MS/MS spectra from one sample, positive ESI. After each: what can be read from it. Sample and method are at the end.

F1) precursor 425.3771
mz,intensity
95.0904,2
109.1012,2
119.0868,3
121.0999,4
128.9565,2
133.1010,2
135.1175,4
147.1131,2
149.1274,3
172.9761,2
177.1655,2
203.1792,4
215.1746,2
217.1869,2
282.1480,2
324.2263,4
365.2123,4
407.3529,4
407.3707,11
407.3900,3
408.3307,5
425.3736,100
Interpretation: Composition C30H49O+; not identified further. Retention time: 3.6 min.

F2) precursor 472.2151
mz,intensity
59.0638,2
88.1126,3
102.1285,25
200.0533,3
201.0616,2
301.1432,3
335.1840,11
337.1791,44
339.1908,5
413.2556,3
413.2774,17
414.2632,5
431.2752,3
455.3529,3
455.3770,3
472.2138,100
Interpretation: By mass alone: 102.1285 C6H16N+, 88.1126 C5H14N+. Retention time: 3.4 min.

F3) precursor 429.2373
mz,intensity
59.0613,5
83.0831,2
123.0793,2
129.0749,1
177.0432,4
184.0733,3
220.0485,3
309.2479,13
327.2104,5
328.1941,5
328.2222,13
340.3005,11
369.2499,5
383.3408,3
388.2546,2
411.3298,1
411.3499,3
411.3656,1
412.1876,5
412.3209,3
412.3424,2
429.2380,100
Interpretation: By mass alone: 59.0613 C2H7N2+. Retention time: 3.2 min.

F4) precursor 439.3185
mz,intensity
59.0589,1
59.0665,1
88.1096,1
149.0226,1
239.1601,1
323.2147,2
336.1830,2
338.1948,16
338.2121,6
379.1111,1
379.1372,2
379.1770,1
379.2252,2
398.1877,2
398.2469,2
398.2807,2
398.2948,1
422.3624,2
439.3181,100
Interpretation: Ion formula probably C27H44NaO3+. Another ion of the same compound would help confirm this. Retention time: 3.3 min.

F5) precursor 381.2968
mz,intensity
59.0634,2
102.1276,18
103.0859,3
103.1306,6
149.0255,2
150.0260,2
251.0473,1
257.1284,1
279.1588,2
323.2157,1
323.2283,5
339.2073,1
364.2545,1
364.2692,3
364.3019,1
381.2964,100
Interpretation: Neutral losses: NH3 to 364.2692. By mass alone: 103.0859 C4H11N2O+, 102.1276 C6H16N+. Retention time: 3.3 min.

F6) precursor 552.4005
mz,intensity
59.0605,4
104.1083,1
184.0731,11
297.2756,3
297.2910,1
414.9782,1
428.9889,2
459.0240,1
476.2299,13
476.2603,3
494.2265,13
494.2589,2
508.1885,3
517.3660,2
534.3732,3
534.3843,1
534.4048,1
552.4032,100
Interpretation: Ion formula probably C28H59NO7P+. Retention time: 3.3 min.

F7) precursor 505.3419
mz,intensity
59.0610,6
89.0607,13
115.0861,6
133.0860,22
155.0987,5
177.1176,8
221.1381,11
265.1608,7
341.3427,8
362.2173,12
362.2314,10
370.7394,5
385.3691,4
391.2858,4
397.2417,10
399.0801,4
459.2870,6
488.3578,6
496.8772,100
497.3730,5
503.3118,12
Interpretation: By mass alone: 115.0861 C5H11N2O+, 89.0607 C4H9O2+, 59.0610 C2H7N2+. Retention time: 3.7 min.

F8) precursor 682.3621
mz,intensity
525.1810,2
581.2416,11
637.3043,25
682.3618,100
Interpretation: Neutral losses: C2H7N to 637.3043. Formula candidates: C31H56NO15+ (score 0.29, explains 92%). Retention time: 2.6 min.

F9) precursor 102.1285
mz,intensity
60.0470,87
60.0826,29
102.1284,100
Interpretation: Ion formula probably C6H16N+. Retention time: 3.1 min.

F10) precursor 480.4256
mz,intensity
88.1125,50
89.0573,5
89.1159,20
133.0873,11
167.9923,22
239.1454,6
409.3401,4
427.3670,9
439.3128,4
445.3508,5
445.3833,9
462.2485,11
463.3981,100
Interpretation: Ion formula probably C26H58NO6+. (p = 0.89). Retention time: 3.6 min.
Peaks:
- 463.3981 C26H55O6+ loss of NH3

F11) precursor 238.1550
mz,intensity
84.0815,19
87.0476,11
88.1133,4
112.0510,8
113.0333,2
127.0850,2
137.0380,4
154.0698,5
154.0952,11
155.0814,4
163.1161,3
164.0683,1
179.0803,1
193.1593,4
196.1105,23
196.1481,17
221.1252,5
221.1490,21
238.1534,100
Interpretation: By mass alone: 113.0333 C4H5N2O2+, 84.0815 C5H10N+. Possible markers: 84.0815 (lysine or pipecolate immonium). Retention time: 2.9 min.

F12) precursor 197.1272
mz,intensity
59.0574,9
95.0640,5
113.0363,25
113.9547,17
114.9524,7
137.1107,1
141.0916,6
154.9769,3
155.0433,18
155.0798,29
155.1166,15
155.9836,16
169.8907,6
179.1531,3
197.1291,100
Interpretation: Ion formula probably C10H17N2O2+. Another ion of the same compound would help confirm this. Retention time: 3.0 min.

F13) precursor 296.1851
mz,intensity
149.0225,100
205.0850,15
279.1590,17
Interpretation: [M+NH4]+ of C16H22O4; probably Dibutyl phthalate, CCCCOC(=O)c1ccccc1C(=O)OCCCC or a near isomer. Likely class: Benzene and substituted derivatives. (p = 0.90). Retention time: 3.2 min.
Ranked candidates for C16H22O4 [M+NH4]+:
- Dibutyl phthalate, CCCCOC(=O)c1ccccc1C(=O)OCCCC: 45%
- Diisobutyl phthalate, CC(C)COC(=O)c1ccccc1C(=O)OCC(C)C: 3%
- not listed: 52%
Peaks:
- 149.0225 C8H5O3+ loss of C8H21NO
- 279.1590 C16H23O4+ loss of NH3

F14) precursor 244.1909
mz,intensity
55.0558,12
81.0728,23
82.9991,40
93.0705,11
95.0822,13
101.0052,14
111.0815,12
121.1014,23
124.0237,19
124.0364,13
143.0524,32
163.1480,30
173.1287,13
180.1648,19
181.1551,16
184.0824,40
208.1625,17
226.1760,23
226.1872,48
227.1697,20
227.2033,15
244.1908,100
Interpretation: Ion formula probably C13H26NO3+. Much of the strong signal is not assigned to this ion. Retention time: 3.1 min.

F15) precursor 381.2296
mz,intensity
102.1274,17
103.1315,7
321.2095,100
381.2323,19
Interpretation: Neutral losses: C2H4O2 to 321.2095. By mass alone: 102.1274 C6H16N+. Formula candidates: C22H29N4O2+ (score 0.09, explains 62%). Retention time: 2.6 min.

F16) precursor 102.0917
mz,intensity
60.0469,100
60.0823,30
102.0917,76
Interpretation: Ion formula probably C5H12NO+. Retention time: 3.3 min.

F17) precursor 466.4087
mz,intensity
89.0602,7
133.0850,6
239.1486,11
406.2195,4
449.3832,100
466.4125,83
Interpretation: Tentatively CCCCCCCCCCCCCCCOCCOCCOCCOCCOCCO or a related isomer (C25H52O6, [M+NH4]+). Likely class: Organooxygen compounds. (p = 0.58). Retention time: 3.2 min.
Ranked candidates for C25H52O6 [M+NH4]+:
- CCCCCCCCCCCCCCCOCCOCCOCCOCCOCCO: 58%
- not listed: 42%
Peaks:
- 239.1486 C10H23O6+
- 449.3832 C25H53O6+ loss of NH3
- 466.4125 C25H56NO6+ (precursor)

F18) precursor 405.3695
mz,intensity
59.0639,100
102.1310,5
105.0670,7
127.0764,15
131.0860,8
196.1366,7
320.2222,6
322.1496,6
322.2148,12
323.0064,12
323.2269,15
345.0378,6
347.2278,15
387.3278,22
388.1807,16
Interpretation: Ion formula probably C22H49N2O4+. Another ion of the same compound would help confirm this. Retention time: 2.8 min.

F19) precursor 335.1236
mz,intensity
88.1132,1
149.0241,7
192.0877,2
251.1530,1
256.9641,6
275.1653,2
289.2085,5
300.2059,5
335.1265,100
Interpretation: Ion formula probably C19H20NaO4+. This scan alone may not settle the call. Retention time: 2.9 min.

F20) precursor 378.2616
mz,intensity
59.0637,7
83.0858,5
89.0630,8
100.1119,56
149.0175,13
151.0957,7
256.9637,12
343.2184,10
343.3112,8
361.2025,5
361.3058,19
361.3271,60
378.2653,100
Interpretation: Ion formula probably C22H36NO4+. This scan alone may not settle the call. Retention time: 3.4 min.

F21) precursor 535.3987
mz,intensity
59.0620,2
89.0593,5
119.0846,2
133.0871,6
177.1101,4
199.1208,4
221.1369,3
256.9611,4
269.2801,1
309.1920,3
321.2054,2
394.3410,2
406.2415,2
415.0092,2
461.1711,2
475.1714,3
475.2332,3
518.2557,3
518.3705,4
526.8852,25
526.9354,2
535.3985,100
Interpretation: Neutral losses: NH3 to 518.3705. By mass alone: 89.0593 C4H9O2+. Possible markers: 89.0593 (polyethylene glycol unit). Retention time: 2.9 min.

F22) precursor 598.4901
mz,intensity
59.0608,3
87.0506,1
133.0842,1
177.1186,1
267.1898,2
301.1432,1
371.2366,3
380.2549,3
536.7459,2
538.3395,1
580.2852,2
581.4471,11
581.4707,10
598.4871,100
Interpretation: Ion formula probably C31H68NO9+. This scan alone may not settle the call. Retention time: 3.0 min.

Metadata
Organism: Homo sapiens
Run details: material: cultured hepatoma cells; medium: delipidated serum DMEM; method: positive mode QTOF lipidomics; genotype: empty vector control; time: 24 h; strain: HuH-7 Lok; treatment: oleic acid 200 uM
Title: Metabolomics Workbench ST000678 - GNPS - Functional genomics study on Non Alcoholic fatty liver disease (NAFLD)
MassIVE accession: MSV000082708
